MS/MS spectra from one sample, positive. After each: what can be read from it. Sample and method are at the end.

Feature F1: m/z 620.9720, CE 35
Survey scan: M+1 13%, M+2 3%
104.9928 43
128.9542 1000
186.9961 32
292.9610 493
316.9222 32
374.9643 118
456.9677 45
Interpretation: Likely inorganic or metal-containing ion. Estimated probability 0.80. Retention time: 449 s.

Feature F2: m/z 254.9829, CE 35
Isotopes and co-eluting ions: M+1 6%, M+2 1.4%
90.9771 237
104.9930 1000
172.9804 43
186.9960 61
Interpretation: Reads as salt cluster ion (C5H7O6Na4+). Estimated probability 0.97. Retention time: 449 s.

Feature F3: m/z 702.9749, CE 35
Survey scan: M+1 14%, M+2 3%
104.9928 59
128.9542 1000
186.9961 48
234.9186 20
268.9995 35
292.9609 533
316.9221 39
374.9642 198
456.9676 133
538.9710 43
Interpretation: Reads as salt cluster ion (C12H20N2O19Na9+). Estimated probability 0.76. Retention time: 449 s.

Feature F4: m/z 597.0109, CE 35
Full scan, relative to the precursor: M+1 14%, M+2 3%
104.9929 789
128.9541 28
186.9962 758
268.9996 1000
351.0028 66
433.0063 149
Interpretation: Reads as salt cluster ion (C14H21O14Na8+). Estimated probability 0.94. Retention time: 450 s.

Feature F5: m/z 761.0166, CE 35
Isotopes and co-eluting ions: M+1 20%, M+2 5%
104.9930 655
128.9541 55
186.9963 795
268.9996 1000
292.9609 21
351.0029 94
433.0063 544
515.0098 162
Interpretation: Reads as salt cluster ion (C18H27O18Na10+). Estimated probability 0.63. Retention time: 450 s.

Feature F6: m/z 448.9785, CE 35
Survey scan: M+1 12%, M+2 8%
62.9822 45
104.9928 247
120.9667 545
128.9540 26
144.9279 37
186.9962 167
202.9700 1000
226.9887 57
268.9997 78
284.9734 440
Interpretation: Likely inorganic or metal-containing ion. Estimated probability 0.80. Retention time: 451 s.

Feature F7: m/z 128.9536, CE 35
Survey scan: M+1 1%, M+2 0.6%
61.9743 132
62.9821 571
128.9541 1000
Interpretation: Likely inorganic or metal-containing ion. Estimated probability 0.65. Retention time: 452 s.

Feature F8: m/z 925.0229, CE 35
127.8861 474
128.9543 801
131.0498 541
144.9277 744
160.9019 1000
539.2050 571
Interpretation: Reads as salt cluster ion (C22H33O22Na12+). This scan alone may not settle the call. Estimated probability 0.69. Retention time: 453 s.

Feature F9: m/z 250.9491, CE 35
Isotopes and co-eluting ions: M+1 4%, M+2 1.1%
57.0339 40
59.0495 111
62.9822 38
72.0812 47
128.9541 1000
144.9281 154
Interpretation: Likely inorganic or metal-containing ion. Estimated probability 0.80. Retention time: 453 s.

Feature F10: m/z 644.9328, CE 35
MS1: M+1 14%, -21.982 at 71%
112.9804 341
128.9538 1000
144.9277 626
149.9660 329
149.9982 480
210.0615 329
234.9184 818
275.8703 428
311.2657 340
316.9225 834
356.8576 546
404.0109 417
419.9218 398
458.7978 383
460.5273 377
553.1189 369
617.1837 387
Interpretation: Likely inorganic or metal-containing ion. Estimated probability 0.65. Retention time: 453 s.

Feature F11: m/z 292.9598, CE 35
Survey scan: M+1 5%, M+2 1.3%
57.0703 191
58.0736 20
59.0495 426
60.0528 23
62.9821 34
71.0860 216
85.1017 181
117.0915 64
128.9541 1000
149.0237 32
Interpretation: No formula scored well. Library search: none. Retention time: 454 s.

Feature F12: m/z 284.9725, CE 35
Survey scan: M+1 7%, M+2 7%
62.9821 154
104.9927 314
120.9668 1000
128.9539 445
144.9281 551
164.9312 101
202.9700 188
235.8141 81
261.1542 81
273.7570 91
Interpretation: Likely inorganic or metal-containing ion. Estimated probability 0.80. Retention time: 454 s.

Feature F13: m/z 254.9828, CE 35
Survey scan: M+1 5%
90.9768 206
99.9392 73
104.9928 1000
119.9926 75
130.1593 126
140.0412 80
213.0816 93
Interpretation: Reads as salt cluster ion (C5H7O6Na4+). Estimated probability 0.97. Retention time: 454 s.

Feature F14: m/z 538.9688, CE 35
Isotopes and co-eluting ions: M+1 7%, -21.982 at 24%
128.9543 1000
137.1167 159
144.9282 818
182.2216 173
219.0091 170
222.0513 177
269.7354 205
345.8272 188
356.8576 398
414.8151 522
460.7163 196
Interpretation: Likely inorganic or metal-containing ion. Estimated probability 0.65. Retention time: 454 s.

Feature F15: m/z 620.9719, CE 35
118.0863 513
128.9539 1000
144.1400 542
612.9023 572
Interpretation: Likely inorganic or metal-containing ion. This scan alone may not settle the call. Estimated probability 0.78. The spectrum may be mixed. Retention time: 455 s.

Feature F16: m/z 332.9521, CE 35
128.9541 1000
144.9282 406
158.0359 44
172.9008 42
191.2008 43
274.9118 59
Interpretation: Likely inorganic or metal-containing ion. This scan alone may not settle the call. Estimated probability 0.78. The spectrum may be mixed. Retention time: 455 s.

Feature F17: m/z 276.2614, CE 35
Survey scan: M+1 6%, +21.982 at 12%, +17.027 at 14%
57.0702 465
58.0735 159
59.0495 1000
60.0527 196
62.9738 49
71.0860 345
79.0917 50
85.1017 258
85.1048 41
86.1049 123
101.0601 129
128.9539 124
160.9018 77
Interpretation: Ion C16H35O3+, likely [M+H]+ of C16H34O3; structure open. What was isolated is the M+1 isotope of that ion. Estimated probability 0.92. Retention time: 456 s.

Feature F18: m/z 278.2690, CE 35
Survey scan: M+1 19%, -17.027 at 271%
50.0612 21
57.0702 352 = C4H9+
59.0495 1000 = C3H7O+
71.0859 344 = C5H11+
85.1016 268 = C6H13+ loss of C9H23NO3
103.0759 705 = C5H11O2+ loss of C10H25NO
121.0864 156 = C5H13O3+ loss of C10H23N
149.0238 72
155.1198 22
219.0576 47
Interpretation: [M+NH4]+ of C15H32O3; a weak lead is 1-[2-(2-methoxyethoxy)ethoxy]decane, CCCCCCCCCCOCCOCCOC or something close to it. Estimated probability 0.52. Retention time: 456 s.
Possible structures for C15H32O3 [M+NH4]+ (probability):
- 0.52 1-[2-(2-methoxyethoxy)ethoxy]decane, CCCCCCCCCCOCCOCCOC
- 0.04 2-(1-decoxypropan-2-yloxy)ethanol, CCCCCCCCCCOCC(C)OCCO
- 0.44 other

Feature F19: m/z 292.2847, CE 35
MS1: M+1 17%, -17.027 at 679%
57.0703 401 = C4H9+
59.0495 1000 = C3H7O+
69.0701 30
71.0860 469 = C5H11+
83.0860 25
85.1016 378 = C6H13+
99.1172 34
117.0915 127 = C6H13O2+ loss of C10H25NO
128.9541 477
135.1020 53 = C6H15O3+ loss of C10H23N
146.9257 21
234.9178 21
Interpretation: Ion C16H38NO3+, likely [M+NH4]+ of C16H34O3; structure open. Estimated probability 0.84. Retention time: 456 s.
Possible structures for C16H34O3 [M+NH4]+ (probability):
- 0.11 1-(1-decoxypropan-2-yloxy)propan-2-ol, CCCCCCCCCCOCC(C)OCC(C)O
- 0.89 other

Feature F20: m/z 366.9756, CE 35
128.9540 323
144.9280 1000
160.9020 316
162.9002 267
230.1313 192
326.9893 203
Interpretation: Likely inorganic or metal-containing ion. Estimated probability 0.80. The spectrum may be mixed. Retention time: 457 s.

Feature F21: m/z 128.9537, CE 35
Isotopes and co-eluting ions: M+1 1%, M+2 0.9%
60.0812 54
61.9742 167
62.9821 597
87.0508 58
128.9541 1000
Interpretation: Likely inorganic or metal-containing ion. Estimated probability 0.65. Retention time: 457 s.

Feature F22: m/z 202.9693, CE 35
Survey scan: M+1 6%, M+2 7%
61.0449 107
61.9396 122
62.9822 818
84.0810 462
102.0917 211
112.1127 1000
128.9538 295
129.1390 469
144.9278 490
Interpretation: Reads as salt cluster ion (C4H6O4Na2K+). This scan alone may not settle the call. Estimated probability 0.93. Retention time: 458 s.

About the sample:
Organism or sample type: Vibrio cholerae
Mass spectrometer: Thermo Fusion Orbitrap
Strain: N16961 background
Method: hilic pos
Material: bacterial cells
This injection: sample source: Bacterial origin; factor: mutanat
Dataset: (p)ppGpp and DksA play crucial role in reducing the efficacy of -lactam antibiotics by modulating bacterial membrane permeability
